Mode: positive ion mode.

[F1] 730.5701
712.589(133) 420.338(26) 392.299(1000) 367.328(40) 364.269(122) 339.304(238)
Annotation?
The ion is C41H81NO7P+. It comes off at 61.2 min.

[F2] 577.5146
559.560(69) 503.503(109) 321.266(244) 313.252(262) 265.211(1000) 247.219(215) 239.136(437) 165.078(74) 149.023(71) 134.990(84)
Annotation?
Tentative composition C37H69O4+. A better scan would help confirm this. It comes off at 61.3 min.

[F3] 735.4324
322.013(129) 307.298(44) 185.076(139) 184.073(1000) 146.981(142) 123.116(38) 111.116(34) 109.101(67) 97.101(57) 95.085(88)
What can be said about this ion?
Fragments with one fitting formula: 109.101 C8H13+, 97.101 C7H13+, 95.085 C7H11+. It comes off at 61.3 min.

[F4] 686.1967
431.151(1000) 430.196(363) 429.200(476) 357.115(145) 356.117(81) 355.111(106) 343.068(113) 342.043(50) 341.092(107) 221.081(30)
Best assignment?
Reads as siloxane background ion. A better scan would help confirm this. Estimated probability 0.93. It comes off at 61.4 min.

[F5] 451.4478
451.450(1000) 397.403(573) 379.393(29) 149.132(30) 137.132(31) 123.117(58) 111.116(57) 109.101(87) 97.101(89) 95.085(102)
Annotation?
Tentative formulas, best first: C30H59O2+, score 0.89. Assuming C30H59O2+: peaks explained: 397.403 C26H53O2+, 379.393 C26H51O+, 149.132 C11H17+, 137.132 C10H17+, 123.117 C9H15+, 111.116 C8H15+, 109.101 C8H13+, 97.101 C7H13+, 95.085 C7H11+. It comes off at 61.4 min.

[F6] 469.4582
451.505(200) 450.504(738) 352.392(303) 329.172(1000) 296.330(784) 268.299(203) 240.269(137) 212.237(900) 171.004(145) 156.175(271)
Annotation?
Tentative composition C30H61O3+. A better scan would help confirm this. It comes off at 61.4 min.

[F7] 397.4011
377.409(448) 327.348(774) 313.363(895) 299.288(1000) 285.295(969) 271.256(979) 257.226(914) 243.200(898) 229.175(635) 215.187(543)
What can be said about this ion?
Tentative composition C26H53O2+. Some main peaks are unassigned, so the spectrum may be mixed. It comes off at 61.5 min.

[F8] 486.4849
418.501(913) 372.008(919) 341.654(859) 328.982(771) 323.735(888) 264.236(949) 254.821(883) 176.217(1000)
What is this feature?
Tentative composition C30H64NO3+. A better scan would help confirm this. It comes off at 61.5 min.

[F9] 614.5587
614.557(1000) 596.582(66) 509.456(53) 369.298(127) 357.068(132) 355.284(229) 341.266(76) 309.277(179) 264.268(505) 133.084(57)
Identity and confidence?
Reads as inorganic or metal-containing ion. A better scan would help confirm this. Estimated probability 0.78. It comes off at 61.5 min.

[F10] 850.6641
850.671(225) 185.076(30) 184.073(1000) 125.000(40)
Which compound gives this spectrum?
Likely formula C50H92NO7P ([M+H]+, ion C50H93NO7P+). Estimated probability 0.79. It comes off at 61.5 min.
Peak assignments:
  184.073: C5H15NO4P+
  850.671: C50H93NO7P+ (precursor)

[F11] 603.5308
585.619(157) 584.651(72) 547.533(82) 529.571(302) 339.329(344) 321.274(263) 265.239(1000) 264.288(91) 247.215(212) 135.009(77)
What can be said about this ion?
Tentative composition C39H71O4+. It comes off at 61.7 min.

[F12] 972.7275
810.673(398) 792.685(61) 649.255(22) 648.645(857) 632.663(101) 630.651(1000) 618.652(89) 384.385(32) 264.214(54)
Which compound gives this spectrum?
Likely formula C54H101NO13 ([M+H]+, ion C54H102NO13+). A better scan would help confirm this. Estimated probability 0.92. It comes off at 61.7 min.
Peak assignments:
  618.652: C42H84NO+
  630.651: C43H84NO+
  792.685: C52H90NO4+ loss of C2H12O9
  810.673: C52H90O6+•

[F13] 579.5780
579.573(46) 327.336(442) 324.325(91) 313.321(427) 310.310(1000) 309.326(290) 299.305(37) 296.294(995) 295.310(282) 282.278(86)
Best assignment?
[M+H]+ of C37H74N2O2; probably N-[2-(heptadecanoylamino)ethyl]octadecanamide, CCCCCCCCCCCCCCCCCC(=O)NCCNC(=O)CCCCCCCCCCCCCCCC or a near isomer. Likely class: Fatty Acyls. Estimated probability 0.74. It comes off at 61.8 min.
Candidates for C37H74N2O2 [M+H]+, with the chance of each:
  N-[2-(heptadecanoylamino)ethyl]octadecanamide, CCCCCCCCCCCCCCCCCC(=O)NCCNC(=O)CCCCCCCCCCCCCCCC, p=0.74
  something else, p=0.26
Peak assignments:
  282.278: C18H36NO+
  295.310: C19H39N2+
  296.294: C19H38NO+
  309.326: C20H41N2+
  310.310: C20H40NO+
  313.321: C19H41N2O+
  324.325: C21H42NO+
  327.336: C20H43N2O+

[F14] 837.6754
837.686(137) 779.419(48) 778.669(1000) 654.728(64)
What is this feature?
Likely formula C47H95N2O6P ([M+Na]+, ion C47H95N2NaO6P+). A better scan would help confirm this. Estimated probability 0.81. It comes off at 61.8 min.

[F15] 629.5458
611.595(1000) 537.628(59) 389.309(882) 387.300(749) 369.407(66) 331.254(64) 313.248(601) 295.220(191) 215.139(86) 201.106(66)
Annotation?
The ion is C41H73O4+. A better scan would help confirm this. Some main peaks are unassigned, so the spectrum may be mixed. It comes off at 62.0 min.

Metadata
Organism or sample type: Homo sapiens
MS platform: LTQ Orbitrap Velos
Time: 24 hours
Method: lipidomics, positive mode
Material: Calu-3 2B4 cells
Treatment: mock infection
Data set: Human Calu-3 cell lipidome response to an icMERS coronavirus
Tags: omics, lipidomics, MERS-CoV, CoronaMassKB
